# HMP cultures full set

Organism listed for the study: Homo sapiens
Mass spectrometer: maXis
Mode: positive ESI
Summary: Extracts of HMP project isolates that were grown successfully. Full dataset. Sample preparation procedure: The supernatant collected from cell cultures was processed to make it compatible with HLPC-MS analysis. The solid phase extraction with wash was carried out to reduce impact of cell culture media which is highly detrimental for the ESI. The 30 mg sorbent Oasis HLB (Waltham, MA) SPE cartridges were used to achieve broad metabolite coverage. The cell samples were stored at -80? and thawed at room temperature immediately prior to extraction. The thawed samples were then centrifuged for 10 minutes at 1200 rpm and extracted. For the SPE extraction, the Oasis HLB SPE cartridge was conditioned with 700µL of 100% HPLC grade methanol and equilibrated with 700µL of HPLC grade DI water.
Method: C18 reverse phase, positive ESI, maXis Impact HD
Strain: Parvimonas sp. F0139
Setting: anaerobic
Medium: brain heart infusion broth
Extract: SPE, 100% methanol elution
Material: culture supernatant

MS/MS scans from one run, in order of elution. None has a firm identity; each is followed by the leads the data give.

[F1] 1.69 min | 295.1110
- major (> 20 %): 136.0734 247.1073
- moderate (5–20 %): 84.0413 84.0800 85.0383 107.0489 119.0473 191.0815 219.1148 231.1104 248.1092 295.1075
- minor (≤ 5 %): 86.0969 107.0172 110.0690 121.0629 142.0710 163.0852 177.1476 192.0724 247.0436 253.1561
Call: Likely formula C14H18N2O3S ([M+H]+, ion C14H19N2O3S+). Likely class: Carboxylic acids and derivatives. A better scan would help confirm this.
Chance of each structure for C14H18N2O3S [M+H]+: CSCCC1NC(=O)C(Cc2ccc(O)cc2)NC1=O: 0.40; none of these: 0.60
Fragment ions: 84.0800 C5H10N+; 86.0969 C5H12N+; 107.0489 C7H7O+; 191.0815 C10H11N2O2+; 247.1073 C13H15N2O3+ (loss of CH4S); 295.1075 precursor

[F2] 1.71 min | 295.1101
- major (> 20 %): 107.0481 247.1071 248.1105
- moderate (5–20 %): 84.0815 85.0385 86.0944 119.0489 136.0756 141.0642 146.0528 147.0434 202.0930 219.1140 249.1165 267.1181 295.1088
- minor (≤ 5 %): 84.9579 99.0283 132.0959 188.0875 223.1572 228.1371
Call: Best ion formula, uncertain: C14H19N2O3S+.
Chance of each structure for C14H18N2O3S [M+H]+: CSCCC1NC(=O)C(Cc2ccc(O)cc2)NC1=O: 0.31; none of these: 0.69
Fragment ions: 84.0815 C5H10N+; 85.0385 C3H5N2O+; 107.0481 C7H7O+; 119.0489 C8H7O+; 136.0756 C8H10NO+; 147.0434 C9H7O2+; 247.1071 C13H15N2O3+ (loss of CH4S); 295.1088 precursor

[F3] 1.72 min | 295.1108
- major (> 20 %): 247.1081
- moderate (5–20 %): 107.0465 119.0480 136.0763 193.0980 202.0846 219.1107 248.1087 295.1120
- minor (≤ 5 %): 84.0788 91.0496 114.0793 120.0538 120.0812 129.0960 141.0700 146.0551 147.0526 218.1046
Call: [M+H]+ of C14H18N2O3S; probably CSCCC1NC(=O)C(Cc2ccc(O)cc2)NC1=O or a near isomer. Likely class: Carboxylic acids and derivatives.
Chance of each structure for C14H18N2O3S [M+H]+: CSCCC1NC(=O)C(Cc2ccc(O)cc2)NC1=O: 0.71; none of these: 0.29
Fragment ions: 91.0496 C2H7N2O2+; 119.0480 C8H7O+; 136.0763 C8H10NO+; 202.0846 C12H12NO2+ (loss of C2H7NOS); 247.1081 C13H15N2O3+ (loss of CH4S); 295.1120 precursor
